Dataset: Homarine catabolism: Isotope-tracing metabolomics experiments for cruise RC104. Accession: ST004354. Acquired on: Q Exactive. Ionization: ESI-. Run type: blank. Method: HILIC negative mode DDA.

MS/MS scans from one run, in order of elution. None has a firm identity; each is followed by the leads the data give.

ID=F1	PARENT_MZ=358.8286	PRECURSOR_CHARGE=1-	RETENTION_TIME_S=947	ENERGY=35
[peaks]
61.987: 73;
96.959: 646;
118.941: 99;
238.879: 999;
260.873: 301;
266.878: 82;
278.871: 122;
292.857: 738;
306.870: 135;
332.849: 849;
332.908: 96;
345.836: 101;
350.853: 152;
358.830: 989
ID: Likely inorganic or metal-containing ion.

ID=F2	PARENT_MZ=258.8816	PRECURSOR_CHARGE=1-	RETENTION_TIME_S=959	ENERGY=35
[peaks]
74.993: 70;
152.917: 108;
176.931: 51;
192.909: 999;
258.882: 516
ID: Likely inorganic or metal-containing ion.

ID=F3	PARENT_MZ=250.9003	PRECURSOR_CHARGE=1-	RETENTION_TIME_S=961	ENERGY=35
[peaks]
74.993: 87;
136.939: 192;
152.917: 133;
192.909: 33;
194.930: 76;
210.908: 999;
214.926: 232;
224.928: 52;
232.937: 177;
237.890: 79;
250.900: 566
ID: Likely inorganic or metal-containing ion.

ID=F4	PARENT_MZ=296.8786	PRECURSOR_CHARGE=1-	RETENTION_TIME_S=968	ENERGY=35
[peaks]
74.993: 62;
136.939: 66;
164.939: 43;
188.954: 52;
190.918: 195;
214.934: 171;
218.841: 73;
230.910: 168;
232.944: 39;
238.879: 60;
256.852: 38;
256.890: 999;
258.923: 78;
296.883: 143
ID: Likely inorganic or metal-containing ion. The spectrum may be mixed.

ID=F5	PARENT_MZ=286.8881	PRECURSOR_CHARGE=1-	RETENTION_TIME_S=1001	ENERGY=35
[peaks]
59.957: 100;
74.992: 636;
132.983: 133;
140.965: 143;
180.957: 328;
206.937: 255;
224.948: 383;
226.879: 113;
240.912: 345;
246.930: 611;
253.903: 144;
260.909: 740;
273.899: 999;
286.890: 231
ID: Likely inorganic or metal-containing ion.

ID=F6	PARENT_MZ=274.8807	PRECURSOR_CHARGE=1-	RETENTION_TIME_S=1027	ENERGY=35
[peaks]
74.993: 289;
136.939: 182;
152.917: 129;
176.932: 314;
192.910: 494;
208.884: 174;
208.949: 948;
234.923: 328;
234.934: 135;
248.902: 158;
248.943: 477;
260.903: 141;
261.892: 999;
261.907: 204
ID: Likely inorganic or metal-containing ion.

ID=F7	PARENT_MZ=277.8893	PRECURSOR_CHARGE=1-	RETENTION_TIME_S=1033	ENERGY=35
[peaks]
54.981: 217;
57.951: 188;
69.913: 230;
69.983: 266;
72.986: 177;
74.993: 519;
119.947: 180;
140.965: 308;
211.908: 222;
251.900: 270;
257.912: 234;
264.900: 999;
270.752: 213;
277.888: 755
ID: Likely inorganic or metal-containing ion.

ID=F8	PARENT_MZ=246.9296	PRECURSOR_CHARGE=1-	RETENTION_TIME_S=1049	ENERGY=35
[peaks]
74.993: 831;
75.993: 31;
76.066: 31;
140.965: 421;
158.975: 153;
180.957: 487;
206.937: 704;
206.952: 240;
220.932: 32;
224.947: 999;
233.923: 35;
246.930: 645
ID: Likely inorganic or metal-containing ion.

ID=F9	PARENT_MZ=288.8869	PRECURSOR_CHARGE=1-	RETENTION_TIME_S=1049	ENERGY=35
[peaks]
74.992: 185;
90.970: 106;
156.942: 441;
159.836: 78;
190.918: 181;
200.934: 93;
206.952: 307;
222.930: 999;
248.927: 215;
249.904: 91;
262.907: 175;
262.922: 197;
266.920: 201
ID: Likely inorganic or metal-containing ion.

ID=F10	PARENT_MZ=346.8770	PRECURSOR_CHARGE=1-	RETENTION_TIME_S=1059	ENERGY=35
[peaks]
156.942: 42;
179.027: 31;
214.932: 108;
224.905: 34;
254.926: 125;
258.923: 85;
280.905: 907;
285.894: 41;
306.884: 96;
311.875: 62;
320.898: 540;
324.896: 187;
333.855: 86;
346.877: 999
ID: Likely inorganic or metal-containing ion.

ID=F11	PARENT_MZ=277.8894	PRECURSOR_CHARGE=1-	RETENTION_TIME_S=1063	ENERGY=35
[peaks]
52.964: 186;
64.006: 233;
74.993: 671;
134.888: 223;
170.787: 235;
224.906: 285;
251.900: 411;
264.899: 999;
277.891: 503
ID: Likely inorganic or metal-containing ion.

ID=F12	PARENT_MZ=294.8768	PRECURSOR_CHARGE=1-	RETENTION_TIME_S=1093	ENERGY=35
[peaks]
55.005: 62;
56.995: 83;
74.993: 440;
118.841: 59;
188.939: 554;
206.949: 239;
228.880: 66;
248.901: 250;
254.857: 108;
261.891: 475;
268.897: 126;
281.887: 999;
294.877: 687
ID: Likely inorganic or metal-containing ion.

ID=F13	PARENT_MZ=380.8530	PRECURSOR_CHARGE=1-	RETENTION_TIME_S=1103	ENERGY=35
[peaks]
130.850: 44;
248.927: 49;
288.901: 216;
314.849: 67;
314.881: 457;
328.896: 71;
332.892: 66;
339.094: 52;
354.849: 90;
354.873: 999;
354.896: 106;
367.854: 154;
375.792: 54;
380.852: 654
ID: Likely inorganic or metal-containing ion.

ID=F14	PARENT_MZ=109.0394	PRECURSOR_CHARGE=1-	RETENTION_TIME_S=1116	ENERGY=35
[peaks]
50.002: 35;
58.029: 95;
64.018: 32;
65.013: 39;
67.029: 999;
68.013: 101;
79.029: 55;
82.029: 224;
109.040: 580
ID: Losses from the precursor: HCN to 82.029, C2H2O to 67.029.

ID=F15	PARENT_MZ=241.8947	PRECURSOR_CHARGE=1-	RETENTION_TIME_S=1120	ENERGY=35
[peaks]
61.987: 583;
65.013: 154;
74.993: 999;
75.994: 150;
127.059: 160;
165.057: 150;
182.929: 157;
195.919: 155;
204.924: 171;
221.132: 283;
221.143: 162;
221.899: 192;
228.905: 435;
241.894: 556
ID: Likely inorganic or metal-containing ion. A better scan would help confirm this.

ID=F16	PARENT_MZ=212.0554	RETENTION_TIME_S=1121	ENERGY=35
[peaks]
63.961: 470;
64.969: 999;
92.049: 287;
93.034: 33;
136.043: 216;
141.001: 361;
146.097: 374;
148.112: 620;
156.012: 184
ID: Best ion formula, uncertain: C9H10NO5-. This spectrum alone may not be enough to confirm it. The spectrum may be mixed.

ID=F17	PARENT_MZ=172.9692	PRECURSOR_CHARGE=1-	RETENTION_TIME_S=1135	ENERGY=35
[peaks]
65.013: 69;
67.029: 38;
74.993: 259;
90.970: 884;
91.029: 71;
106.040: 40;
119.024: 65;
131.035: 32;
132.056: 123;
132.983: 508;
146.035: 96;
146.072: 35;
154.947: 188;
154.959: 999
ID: Losses from the precursor: H2O to 154.959. The spectrum may be mixed.

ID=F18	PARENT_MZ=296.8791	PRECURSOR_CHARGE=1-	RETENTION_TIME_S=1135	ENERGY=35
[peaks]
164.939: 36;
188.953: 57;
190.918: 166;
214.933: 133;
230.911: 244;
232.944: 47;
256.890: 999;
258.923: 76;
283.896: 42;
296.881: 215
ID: Likely inorganic or metal-containing ion.

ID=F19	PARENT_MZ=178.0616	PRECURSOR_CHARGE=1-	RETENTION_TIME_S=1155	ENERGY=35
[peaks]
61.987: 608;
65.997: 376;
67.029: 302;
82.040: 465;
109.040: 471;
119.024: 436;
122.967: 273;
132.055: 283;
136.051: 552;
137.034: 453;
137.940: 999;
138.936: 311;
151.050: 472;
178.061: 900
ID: Losses from the precursor: HCN to 151.050, C2H2O to 136.051, CH2O2 to 132.055.

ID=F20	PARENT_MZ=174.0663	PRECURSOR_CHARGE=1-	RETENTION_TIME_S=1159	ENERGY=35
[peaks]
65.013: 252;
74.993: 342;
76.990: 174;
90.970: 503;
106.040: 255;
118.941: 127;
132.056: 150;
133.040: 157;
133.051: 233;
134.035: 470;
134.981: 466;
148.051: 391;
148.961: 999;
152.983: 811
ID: Losses from the precursor: C2H2O to 132.056. Small ions: 133.051 C5H9O4-.

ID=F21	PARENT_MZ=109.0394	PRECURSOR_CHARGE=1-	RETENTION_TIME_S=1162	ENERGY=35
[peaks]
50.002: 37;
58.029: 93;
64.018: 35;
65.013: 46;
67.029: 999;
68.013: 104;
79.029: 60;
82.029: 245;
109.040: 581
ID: Losses from the precursor: HCN to 82.029, C2H2O to 67.029.

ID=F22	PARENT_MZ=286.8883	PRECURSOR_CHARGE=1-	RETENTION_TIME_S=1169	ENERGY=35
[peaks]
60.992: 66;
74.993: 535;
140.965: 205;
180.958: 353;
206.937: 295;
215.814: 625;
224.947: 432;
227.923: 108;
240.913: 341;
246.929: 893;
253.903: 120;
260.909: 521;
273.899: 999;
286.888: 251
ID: Likely inorganic or metal-containing ion.

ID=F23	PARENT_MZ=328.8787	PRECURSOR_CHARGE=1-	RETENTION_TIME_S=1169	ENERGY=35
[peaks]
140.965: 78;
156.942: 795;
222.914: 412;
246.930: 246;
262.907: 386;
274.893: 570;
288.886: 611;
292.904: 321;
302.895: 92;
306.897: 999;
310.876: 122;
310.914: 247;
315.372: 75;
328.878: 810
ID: Likely inorganic or metal-containing ion.

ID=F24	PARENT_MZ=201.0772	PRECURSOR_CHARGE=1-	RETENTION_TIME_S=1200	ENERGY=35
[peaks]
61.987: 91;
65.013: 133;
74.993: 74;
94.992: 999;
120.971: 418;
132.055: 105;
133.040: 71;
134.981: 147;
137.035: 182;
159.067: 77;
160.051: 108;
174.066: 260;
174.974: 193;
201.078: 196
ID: Small ions: 159.067 C7H11O4-. The spectrum may be mixed.

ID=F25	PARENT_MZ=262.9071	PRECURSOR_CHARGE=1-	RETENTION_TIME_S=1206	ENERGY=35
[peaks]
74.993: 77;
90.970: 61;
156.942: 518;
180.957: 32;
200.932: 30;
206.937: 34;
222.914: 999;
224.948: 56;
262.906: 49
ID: Likely inorganic or metal-containing ion.

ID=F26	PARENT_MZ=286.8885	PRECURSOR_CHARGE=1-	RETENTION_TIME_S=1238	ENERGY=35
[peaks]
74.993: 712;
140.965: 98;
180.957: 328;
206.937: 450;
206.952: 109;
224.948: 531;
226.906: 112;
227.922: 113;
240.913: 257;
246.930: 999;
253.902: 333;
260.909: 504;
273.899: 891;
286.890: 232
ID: Likely inorganic or metal-containing ion.

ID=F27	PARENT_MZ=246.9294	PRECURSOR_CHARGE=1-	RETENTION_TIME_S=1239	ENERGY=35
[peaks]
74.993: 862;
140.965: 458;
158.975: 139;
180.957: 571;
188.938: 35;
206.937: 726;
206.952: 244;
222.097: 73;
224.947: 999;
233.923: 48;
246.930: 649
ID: Likely inorganic or metal-containing ion.

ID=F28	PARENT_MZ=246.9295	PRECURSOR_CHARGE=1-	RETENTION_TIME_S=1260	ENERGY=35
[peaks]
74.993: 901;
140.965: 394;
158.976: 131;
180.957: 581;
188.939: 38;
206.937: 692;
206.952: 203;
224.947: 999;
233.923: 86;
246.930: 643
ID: Likely inorganic or metal-containing ion.

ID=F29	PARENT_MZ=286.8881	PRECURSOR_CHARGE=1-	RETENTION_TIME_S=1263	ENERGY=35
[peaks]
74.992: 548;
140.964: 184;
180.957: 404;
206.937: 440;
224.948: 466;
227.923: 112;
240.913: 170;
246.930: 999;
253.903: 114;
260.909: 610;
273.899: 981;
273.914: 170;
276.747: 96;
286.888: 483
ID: Likely inorganic or metal-containing ion.
